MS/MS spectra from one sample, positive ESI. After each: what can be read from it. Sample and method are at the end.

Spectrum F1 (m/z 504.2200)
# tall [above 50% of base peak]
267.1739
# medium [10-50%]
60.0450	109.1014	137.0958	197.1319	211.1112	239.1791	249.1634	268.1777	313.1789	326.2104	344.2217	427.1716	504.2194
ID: Fragments with one fitting formula: 137.0958 C9H13O+, 109.1014 C8H13+. Retention time: 3.0 min.

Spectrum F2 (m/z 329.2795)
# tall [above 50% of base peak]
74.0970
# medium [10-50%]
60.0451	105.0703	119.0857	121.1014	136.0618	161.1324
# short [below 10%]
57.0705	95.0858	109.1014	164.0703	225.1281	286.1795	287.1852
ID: Fragments with one fitting formula: 119.0857 C9H11+, 109.1014 C8H13+, 105.0703 C8H9+, 95.0858 C7H11+. Retention time: 3.0 min.

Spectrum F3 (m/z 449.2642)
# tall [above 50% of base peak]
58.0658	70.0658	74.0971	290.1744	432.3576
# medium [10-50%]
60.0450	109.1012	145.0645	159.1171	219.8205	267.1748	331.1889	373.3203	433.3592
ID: Tentative composition C24H37N2O6+. Another ion of the same compound would help confirm this. Retention time: 3.0 min.
Fragment ions: 58.0658 C3H8N+; 60.0450 C2H6NO+; 70.0658 C4H8N+; 74.0971 C4H12N+; 109.1012 C8H13+; 145.0645 C10H9O+; 267.1748 C19H23O+; 290.1744 C17H24NO3+

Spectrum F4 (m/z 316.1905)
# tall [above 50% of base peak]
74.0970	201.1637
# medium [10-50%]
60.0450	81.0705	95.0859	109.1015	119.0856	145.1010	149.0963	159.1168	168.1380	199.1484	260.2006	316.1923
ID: Likely formula C19H25NO3 ([M+H]+, ion C19H26NO3+). Retention time: 3.0 min.
Fragment ions: 60.0450 C2H6NO+; 74.0970 C4H12N+; 81.0705 C6H9+; 95.0859 C7H11+; 109.1015 C8H13+; 119.0856 C9H11+; 149.0963 C10H13O+; 168.1380 C10H18NO+; 199.1484 C15H19+; 201.1637 C15H21+; 260.2006 C17H26NO+; 316.1923 C19H26NO3+ (precursor)

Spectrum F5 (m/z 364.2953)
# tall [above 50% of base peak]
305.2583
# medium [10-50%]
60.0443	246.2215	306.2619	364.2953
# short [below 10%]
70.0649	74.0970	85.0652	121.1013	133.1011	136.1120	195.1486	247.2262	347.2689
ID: Tentative formulas, best first: C21H38N3O2+ 0.89. The first would be C21H37N3O2 as [M+H]+. If C21H38N3O2+: fragments: 347.2689 C21H35N2O2+, 305.2583 C19H33N2O+, 246.2215 C17H28N+, 136.1120 C9H14N+, 74.0970 C4H12N+, 70.0649 C4H8N+, 60.0443 C2H6NO+. Retention time: 3.0 min.

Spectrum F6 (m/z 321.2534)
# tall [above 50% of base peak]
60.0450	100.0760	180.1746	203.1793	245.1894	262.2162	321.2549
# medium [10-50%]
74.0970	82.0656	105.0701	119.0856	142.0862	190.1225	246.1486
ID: Tentative composition C19H33N2O2+. Retention time: 3.0 min.
Fragment ions: 60.0450 C2H6NO+; 74.0970 C4H12N+; 82.0656 C5H8N+; 100.0760 C5H10NO+; 105.0701 C8H9+; 119.0856 C9H11+; 142.0862 C7H12NO2+; 180.1746 C12H22N+; 190.1225 C12H16NO+; 203.1793 C15H23+; 245.1894 C17H25O+; 262.2162 C17H28NO+; 321.2549 C19H33N2O2+ (precursor)

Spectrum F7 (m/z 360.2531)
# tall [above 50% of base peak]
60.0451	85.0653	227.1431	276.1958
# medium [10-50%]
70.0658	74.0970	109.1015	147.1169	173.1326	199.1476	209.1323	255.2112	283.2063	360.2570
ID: Likely formula C22H33NO3 ([M+H]+, ion C22H34NO3+). Retention time: 3.0 min.
Fragment ions: 60.0451 C2H6NO+; 70.0658 C4H8N+; 74.0970 C4H12N+; 85.0653 C5H9O+; 109.1015 C8H13+; 199.1476 C15H19+; 227.1431 C16H19O+; 255.2112 C19H27+; 276.1958 C17H26NO2+; 283.2063 C20H27O+; 360.2570 C22H34NO3+ (precursor)

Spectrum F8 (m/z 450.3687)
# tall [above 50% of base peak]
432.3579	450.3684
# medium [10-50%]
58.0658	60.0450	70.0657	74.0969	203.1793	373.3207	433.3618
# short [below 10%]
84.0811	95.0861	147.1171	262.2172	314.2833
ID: Tentative composition C26H48N3O3+. Retention time: 3.1 min.
Fragment ions: 58.0658 C3H8N+; 60.0450 C2H6NO+; 70.0657 C4H8N+; 74.0969 C4H12N+; 84.0811 C5H10N+; 95.0861 C7H11+; 203.1793 C15H23+; 262.2172 C17H28NO+; 373.3207 C24H41N2O+; 432.3579 C26H46N3O2+; 450.3684 C26H48N3O3+ (precursor)

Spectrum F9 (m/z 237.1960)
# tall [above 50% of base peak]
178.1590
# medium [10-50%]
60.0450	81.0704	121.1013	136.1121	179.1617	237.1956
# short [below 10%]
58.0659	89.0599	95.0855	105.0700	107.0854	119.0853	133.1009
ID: Tentative composition C14H25N2O+. Retention time: 3.1 min.
Fragment ions: 58.0659 C3H8N+; 60.0450 C2H6NO+; 81.0704 C6H9+; 95.0855 C7H11+; 105.0700 C8H9+; 107.0854 C8H11+; 119.0853 C9H11+; 136.1121 C9H14N+; 178.1590 C12H20N+; 237.1956 C14H25N2O+ (precursor)

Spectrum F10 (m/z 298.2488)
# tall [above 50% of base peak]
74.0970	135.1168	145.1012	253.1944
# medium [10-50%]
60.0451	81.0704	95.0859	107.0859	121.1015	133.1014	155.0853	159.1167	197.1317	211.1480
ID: Fragments with one fitting formula: 107.0859 C8H11+, 95.0859 C7H11+, 81.0704 C6H9+. Retention time: 3.1 min.

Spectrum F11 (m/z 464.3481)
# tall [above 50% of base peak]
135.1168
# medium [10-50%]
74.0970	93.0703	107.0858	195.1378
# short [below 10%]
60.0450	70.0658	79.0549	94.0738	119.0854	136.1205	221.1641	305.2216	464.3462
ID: Tentative formulas, best first: C26H46N3O4+ 0.67. The first would be C26H45N3O4 as [M+H]+. If C26H46N3O4+: fragments: 195.1378 C12H19O2+, 107.0858 C8H11+, 93.0703 C7H9+, 79.0549 C6H7+, 74.0970 C4H12N+, 60.0450 C2H6NO+. Retention time: 3.1 min.

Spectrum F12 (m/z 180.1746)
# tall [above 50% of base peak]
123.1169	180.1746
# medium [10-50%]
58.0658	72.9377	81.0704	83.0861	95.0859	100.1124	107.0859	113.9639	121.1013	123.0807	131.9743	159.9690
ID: Tentative composition C12H22N+. Retention time: 3.1 min.
Fragment ions: 58.0658 C3H8N+; 81.0704 C6H9+; 83.0861 C6H11+; 95.0859 C7H11+; 100.1124 C6H14N+; 107.0859 C8H11+; 180.1746 C12H22N+ (precursor)

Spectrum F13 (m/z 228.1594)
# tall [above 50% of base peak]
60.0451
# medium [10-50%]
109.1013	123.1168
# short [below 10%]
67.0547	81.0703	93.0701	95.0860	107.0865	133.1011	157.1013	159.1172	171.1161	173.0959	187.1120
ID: Tentative composition C12H22NO3+. Retention time: 3.1 min.
Fragment ions: 60.0451 C2H6NO+; 67.0547 C5H7+; 81.0703 C6H9+; 93.0701 C7H9+; 95.0860 C7H11+; 107.0865 C8H11+; 109.1013 C8H13+

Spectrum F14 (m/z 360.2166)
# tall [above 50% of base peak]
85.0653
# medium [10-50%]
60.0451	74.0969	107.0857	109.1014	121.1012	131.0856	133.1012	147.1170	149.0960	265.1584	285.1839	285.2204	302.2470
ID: Tentative composition C21H30NO4+. Retention time: 3.2 min.
Fragment ions: 60.0451 C2H6NO+; 74.0969 C4H12N+; 85.0653 C5H9O+; 107.0857 C8H11+; 109.1014 C8H13+; 149.0960 C10H13O+; 265.1584 C19H21O+

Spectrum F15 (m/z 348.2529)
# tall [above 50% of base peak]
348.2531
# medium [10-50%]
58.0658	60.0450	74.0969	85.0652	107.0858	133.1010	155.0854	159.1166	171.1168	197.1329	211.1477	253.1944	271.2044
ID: Ion formula C21H34NO3+; adduct and structure open. Retention time: 3.2 min.
Fragment ions: 58.0658 C3H8N+; 60.0450 C2H6NO+; 74.0969 C4H12N+; 85.0652 C5H9O+; 107.0858 C8H11+; 155.0854 C12H11+; 253.1944 C19H25+; 348.2531 C21H34NO3+ (precursor)

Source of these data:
Source given for the study: environmental samples
Mass spectrometer: Q Exactive HF
Preparation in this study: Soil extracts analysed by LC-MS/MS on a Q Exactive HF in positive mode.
Method: positive mode LC-MS/MS, Q Exactive HF
Setting: forest
Material: forest soil
Study: Tuebingen Forest Soil Meta-Metabolome
Tags: Soil, Meta-Metabolome
Repository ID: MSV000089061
